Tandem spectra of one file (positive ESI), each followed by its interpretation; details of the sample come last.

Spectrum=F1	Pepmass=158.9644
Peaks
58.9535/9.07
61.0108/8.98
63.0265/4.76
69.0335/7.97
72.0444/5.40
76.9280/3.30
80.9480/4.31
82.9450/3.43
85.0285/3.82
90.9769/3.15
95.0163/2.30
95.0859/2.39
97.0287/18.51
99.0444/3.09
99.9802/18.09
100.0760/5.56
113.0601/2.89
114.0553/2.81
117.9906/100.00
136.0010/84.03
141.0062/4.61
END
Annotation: No annotation. Observed at 52 s.

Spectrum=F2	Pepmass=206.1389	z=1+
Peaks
55.0545/1.16 C4H7+
57.0337/0.96 C3H5O+
58.0653/0.86 C3H8N+
60.0810/6.42 C3H10N+
70.0651/0.71 C4H8N+
71.0492/0.89 C4H7O+
73.0648/0.99 C4H9O+
74.0601/0.81 C3H8NO+
83.0492/2.15 C5H7O+
85.0285/3.77 C4H5O2+
88.0759/5.67 C4H10NO+
98.0967/2.87 C6H12N+
99.0443/3.47 C5H7O2+
100.0759/1.03 C5H10NO+
101.0601/2.72 C5H9O2+
102.0916/0.87 C5H12NO+
112.0759/5.55 C6H10NO+
114.0915/2.12 C6H12NO+
115.0993/0.97
116.0708/1.51 C5H10NO2+
118.0865/1.03 C5H12NO2+
126.0913/2.20 C7H12NO+
130.0860/1.41 C6H12NO2+
132.1018/7.61 C6H14NO2+
156.1019/6.09 C8H14NO2+
164.9203/17.57
188.1279/11.72 C9H18NO3+
206.1386/100.00 precursor
END
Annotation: Ion formula C9H20NO4+; adduct and structure open. Observed at 53 s.
Chance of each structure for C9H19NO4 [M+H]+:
  4% 4-(dimethylamino)-2-methoxy-6-methyloxane-3,5-diol, COC1OC(C)C(O)C(N(C)C)C1O
  4% 5-(dimethylamino)-2-methoxy-6-methyloxane-3,4-diol, COC1OC(C)C(N(C)C)C(O)C1O
  3% COC1C(O)OC(C)C(O)C1N(C)C (in silico)
  89% none of these

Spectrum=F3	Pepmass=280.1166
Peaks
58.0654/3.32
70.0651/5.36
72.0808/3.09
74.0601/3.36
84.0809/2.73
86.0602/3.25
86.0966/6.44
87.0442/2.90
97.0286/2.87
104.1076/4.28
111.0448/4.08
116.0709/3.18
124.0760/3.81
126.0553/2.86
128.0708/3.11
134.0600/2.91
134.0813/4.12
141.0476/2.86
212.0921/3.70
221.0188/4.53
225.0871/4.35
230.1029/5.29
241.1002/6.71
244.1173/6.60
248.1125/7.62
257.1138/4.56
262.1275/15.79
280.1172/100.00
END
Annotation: Small ions: 134.0813 C5H12NO3+, 128.0708 C6H10NO2+, 126.0553 C6H8NO2+, 124.0760 C7H10NO+, 116.0709 C5H10NO2+, 97.0286 C5H5O2+, 87.0442 C4H7O2+, 86.0966 C5H12N+, 86.0602 C4H8NO+, 84.0809 C5H10N+, 74.0601 C3H8NO+, 72.0808 C4H10N+, 70.0651 C4H8N+, 58.0654 C3H8N+. Observed at 54 s.

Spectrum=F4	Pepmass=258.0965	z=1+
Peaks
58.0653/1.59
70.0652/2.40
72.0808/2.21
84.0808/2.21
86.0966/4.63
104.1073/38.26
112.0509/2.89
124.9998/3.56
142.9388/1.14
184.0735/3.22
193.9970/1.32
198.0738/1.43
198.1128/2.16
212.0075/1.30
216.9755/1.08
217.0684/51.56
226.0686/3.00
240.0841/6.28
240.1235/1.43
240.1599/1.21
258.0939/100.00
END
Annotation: Small ions: 112.0509 C4H6N3O+, 104.1073 C5H14NO+, 86.0966 C5H12N+. Observed at 55 s.

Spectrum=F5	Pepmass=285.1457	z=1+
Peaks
138.0550/0.70 C7H8NO2+
138.0912/0.52
164.9204/11.91
195.1127/0.98 C10H15N2O2+
197.0918/10.22 C9H13N2O3+
224.1154/3.42 C11H16N2O3+•
225.1233/4.83 C11H17N2O3+
226.1310/3.88 C11H18N2O3+•
239.1032/7.12 C11H15N2O4+
239.1397/5.00 C12H19N2O3+
241.0819/1.41 C10H13N2O5+
244.0792/2.92
245.1142/0.51
249.1237/0.88 C13H17N2O3+
252.1104/6.69 C12H16N2O4+•
253.1179/1.16 C12H17N2O4+
267.1351/0.84
270.1211/14.48 C12H18N2O5+•
285.1445/100.00 precursor
END
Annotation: [M+H]+ of C13H20N2O5, probably Palythene, CC=CNC1=C(OC)C(=NCC(=O)O)CC(O)(CO)C1. Likely class: Carboxylic acids and derivatives. Observed at 56 s.
Chance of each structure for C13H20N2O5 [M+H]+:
  74% Palythene, CC=CNC1=C(OC)C(=NCC(=O)O)CC(O)(CO)C1
  26% none of these

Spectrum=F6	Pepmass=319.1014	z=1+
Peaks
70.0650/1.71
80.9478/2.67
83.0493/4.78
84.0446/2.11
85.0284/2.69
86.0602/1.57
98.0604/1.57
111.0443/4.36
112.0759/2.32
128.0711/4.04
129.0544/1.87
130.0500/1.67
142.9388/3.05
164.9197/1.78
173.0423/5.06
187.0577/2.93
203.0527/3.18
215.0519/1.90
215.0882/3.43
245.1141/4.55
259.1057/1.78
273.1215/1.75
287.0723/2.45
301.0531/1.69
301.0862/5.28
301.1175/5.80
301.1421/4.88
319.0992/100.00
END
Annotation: Losses from the precursor: C5H8O4 to 187.0577, C6H10O4 to 173.0423. Small ions: 130.0500 C5H8NO3+, 129.0544 C6H9O3+, 128.0711 C6H10NO2+, 112.0759 C6H10NO+, 111.0443 C6H7O2+, 98.0604 C5H8NO+, 86.0602 C4H8NO+, 85.0284 C4H5O2+, 84.0446 C4H6NO+, 83.0493 C5H7O+, 70.0650 C4H8N+. Observed at 58 s.

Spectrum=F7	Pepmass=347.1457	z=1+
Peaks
84.0446/0.85 C4H6NO+
98.0600/0.76 C5H8NO+
128.0709/0.74 C6H10NO2+
152.0709/1.09 C8H10NO2+
185.0910/1.08
186.0997/3.09
200.1154/2.57
201.1237/0.87 C9H17N2O3+
209.0913/1.61 C10H13N2O3+
211.1072/1.11 C10H15N2O3+
227.1024/2.09 C10H15N2O4+
228.1091/0.76
229.1183/0.75 C10H17N2O4+
230.0897/1.05
239.1023/0.77 C11H15N2O4+
244.1051/2.06 C10H16N2O5+•
244.1422/1.86
255.0974/2.31 C11H15N2O5+
269.1125/1.75 C12H17N2O5+
270.1217/1.52 C12H18N2O5+•
288.1001/0.90
288.1312/5.33 C12H20N2O6+•
303.1188/11.47 C12H19N2O7+
314.1111/2.95 C13H18N2O7+•
317.1376/1.04
329.1436/0.89
332.1220/2.05 C13H20N2O8+•
347.1448/100.00 precursor
END
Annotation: Tentatively Porphyra-334, COC1=C(NC(C(=O)O)C(C)O)CC(O)(CO)CC1=NCC(=O)O or a related isomer (C14H22N2O8, [M+H]+). Likely class: Carboxylic acids and derivatives. Observed at 59 s.
Chance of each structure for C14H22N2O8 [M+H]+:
  31% Porphyra-334, COC1=C(NC(C(=O)O)C(C)O)CC(O)(CO)CC1=NCC(=O)O
  69% none of these

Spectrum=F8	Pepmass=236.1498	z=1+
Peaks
58.0653/4.38 C3H8N+
60.0446/3.51 C2H6NO+
75.0440/3.02 C3H7O2+
84.0445/13.20 C4H6NO+
85.0284/3.17 C4H5O2+
87.0441/3.61 C4H7O2+
97.0287/3.48 C5H5O2+
98.0603/4.02 C5H8NO+
99.0444/2.61 C5H7O2+
100.0759/3.45 C5H10NO+
111.0443/2.85 C6H7O2+
116.0707/4.67 C5H10NO2+
126.0550/32.37 C6H8NO2+
138.0549/17.21 C7H8NO2+
140.0708/2.71 C7H10NO2+
141.0546/2.98 C7H9O3+
144.0654/7.82
144.1021/3.19 C7H14NO2+
158.0811/3.44 C7H12NO3+
168.0655/6.28
176.1080/2.57
182.0812/2.59
186.0762/4.45
200.0924/4.22
204.0867/8.61
218.1033/10.29
218.1228/4.15
236.1503/100.00 precursor
END
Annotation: Tentative composition C10H22NO5+. This spectrum alone may not be enough to confirm it. Observed at 59 s.
Chance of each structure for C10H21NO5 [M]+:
  30% C[N+](C)(C)C(CCOCC(O)CO)C(=O)[O-]
  70% none of these

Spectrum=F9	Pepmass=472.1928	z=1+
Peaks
85.0286/5.60 C4H5O2+
97.0289/4.28 C5H5O2+
127.0392/4.47 C6H7O3+
149.0711/4.08 C8H9N2O+
150.0791/8.85
151.0869/4.26 C8H11N2O+
152.0701/9.42 C8H10NO2+
163.0864/15.59 C9H11N2O+
164.0706/17.98 C9H10NO2+
165.1022/13.20 C9H13N2O+
166.0867/6.93 C9H12NO2+
180.1026/7.47 C10H14NO2+
194.0689/4.61
201.1239/4.02 C9H17N2O3+
207.0773/5.00 C10H11N2O3+
209.0919/100.00 C10H13N2O3+
210.0760/6.81 C10H12NO4+
224.0924/7.13 C11H14NO4+
227.1027/23.17 C10H15N2O4+
245.1133/54.00 C10H17N2O5+
246.0983/8.67 C10H16NO6+
372.1766/4.48 C16H26N3O7+
386.1361/5.53 C19H20N3O6+
392.1829/6.57 C19H26N3O6+
404.1443/15.36 C19H22N3O7+
436.1711/26.42 C20H26N3O8+
454.1821/73.97 C20H28N3O9+
472.1935/60.11 precursor
END
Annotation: Tentative composition C20H30N3O10+. Observed at 61 s.

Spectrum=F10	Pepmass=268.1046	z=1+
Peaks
97.0287/2.12
127.0390/2.83
136.0617/100.00 C5H6N5+ protonated adenine
187.0599/2.30
268.1021/10.89 precursor
END
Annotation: [M+H]+ of C10H13N5O4, probably Adenosine, Nc1ncnc2c1ncn2C1OC(CO)C(O)C1O. Observed at 62 s.
Chance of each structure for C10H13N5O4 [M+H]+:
  81% Adenosine, Nc1ncnc2c1ncn2C1OC(CO)C(O)C1O
  19% none of these

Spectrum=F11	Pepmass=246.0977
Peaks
83.0491/2.31 C5H7O+
84.0444/3.10 C4H6NO+
109.0650/2.20 C7H9O+
111.0442/3.37 C6H7O2+
122.0603/2.18 C7H8NO+
124.0756/2.43 C7H10NO+
125.0596/2.00 C7H9O2+
126.0550/5.12 C6H8NO2+
136.0756/3.66 C8H10NO+
138.0549/3.74 C7H8NO2+
140.0706/2.23 C7H10NO2+
146.0812/4.56 C6H12NO3+
152.0705/11.35 C8H10NO2+
154.0865/5.58 C8H12NO2+
164.0705/2.73 C9H10NO2+
168.0653/5.27 C8H10NO3+
172.0607/3.93 C7H10NO4+
181.9782/2.39
182.0810/7.01 C9H12NO3+
187.1030/7.93
198.0753/4.68 C9H12NO4+
199.9889/2.70
200.0915/23.11 C9H14NO4+
210.0760/6.76 C10H12NO4+
210.0946/1.99
228.0860/4.84 C10H14NO5+
231.0932/7.43
246.0970/100.00 precursor
END
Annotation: C10H16NO6+; most likely C10H15NO6 as [M+H]+. No structure assigned. Observed at 65 s.

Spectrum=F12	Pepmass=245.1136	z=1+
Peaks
70.0650/0.56
84.0445/0.56
110.0603/0.59 C6H8NO+
116.0708/1.56 C5H10NO2+
137.0704/1.07 C7H9N2O+
138.0549/0.70 C7H8NO2+
150.0787/0.80
151.0862/0.81 C8H11N2O+
170.0812/0.65 C8H12NO3+
184.0842/0.93
185.0911/0.60
186.0996/14.77
197.0917/1.03 C9H13N2O3+
199.1077/1.58 C9H15N2O3+
209.0919/3.06 C10H13N2O3+
227.1029/1.20 C10H15N2O4+
230.0898/12.43 C9H14N2O5+•
245.1132/100.00 precursor
END
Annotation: [M+H]+ of C10H16N2O5, probably Palythine, COC1=C(NCC(=O)O)CC(O)(CO)CC1=N. Likely class: Carboxylic acids and derivatives. Observed at 66 s.
Chance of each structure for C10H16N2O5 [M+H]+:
  79% Palythine, COC1=C(NCC(=O)O)CC(O)(CO)CC1=N
  21% none of these

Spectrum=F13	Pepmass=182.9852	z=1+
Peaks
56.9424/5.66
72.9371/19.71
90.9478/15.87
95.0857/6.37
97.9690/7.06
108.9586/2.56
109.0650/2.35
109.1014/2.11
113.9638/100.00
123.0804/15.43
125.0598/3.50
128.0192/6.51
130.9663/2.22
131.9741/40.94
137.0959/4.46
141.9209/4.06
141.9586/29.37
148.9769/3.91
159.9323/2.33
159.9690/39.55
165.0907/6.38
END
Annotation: Likely inorganic or metal-containing ion. A better scan would help confirm this. Observed at 66 s.

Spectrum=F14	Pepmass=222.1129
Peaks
58.0653/3.97 C3H8N+
70.0652/3.29 C4H8N+
87.0442/1.54 C4H7O2+
88.0759/3.40 C4H10NO+
91.0544/9.17 C7H7+
97.0287/1.54 C5H5O2+
99.0442/1.95 C5H7O2+
118.0866/2.80 C5H12NO2+
119.0493/3.42 C8H7O+
122.0963/1.54 C8H12N+
126.0551/2.80 C6H8NO2+
130.0864/2.57 C6H12NO2+
132.0652/2.38 C5H10NO3+
147.0678/2.11
148.0755/1.97 C9H10NO+
159.0634/1.58
161.0835/1.60
162.0912/2.11 C10H12NO+
164.0705/5.48 C9H10NO2+
176.0709/1.74 C10H10NO2+
176.0901/3.06
176.1064/17.69 C11H14NO+
178.1223/6.88 C11H16NO+
194.1170/2.05 C11H16NO2+
204.0656/2.36
204.1021/31.08 C12H14NO2+
204.1372/4.70
222.1128/100.00 precursor
END
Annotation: C12H16NO3+; most likely C12H15NO3 as [M+H]+. No structure assigned. Observed at 68 s.

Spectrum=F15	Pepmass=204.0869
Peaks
60.0445/4.39 C2H6NO+
61.0285/4.99 C2H5O2+
83.0492/2.22
84.0445/51.03 C4H6NO+
85.0285/4.71 C4H5O2+
96.0446/4.15 C5H6NO+
97.0286/3.59
98.0603/6.75 C5H8NO+
99.0444/2.16
109.0650/15.42 C7H9O+
111.0443/3.52
114.0551/2.22
123.0804/3.61
126.0549/100.00 C6H8NO2+
127.0388/2.64
138.0548/36.96 C7H8NO2+
141.0906/2.43
142.0499/2.52
144.0656/18.99 C6H10NO3+
162.0761/3.76
168.0654/9.42 C8H10NO3+
169.0858/15.14
186.0771/6.30 C8H12NO4+
186.1121/2.95
204.0849/11.83 precursor
END
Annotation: [M+H-H2O]+ of C8H15NO6; probably N-acetylglucosamine, CC(=O)NC1C(O)OC(CO)C(O)C1O or a near isomer. Likely class: Organooxygen compounds. Observed at 68 s.
Chance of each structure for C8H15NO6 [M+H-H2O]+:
  45% N-acetylglucosamine, CC(=O)NC1C(O)OC(CO)C(O)C1O
  5% N-Acetyl-D-Mannosamine, CC(=O)NC(C=O)C(O)C(O)C(O)CO
  50% none of these

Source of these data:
Source given for the study: environmental samples
MS platform: Q Exactive
Extract: solid phase extraction (PPL)
Method: positive mode, MS2 DDA, Q Exactive
Material: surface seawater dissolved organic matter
Setting: pier surface seawater
Data set: DOM Inter-Lab LC-MS/MS study - SIO DOM sample
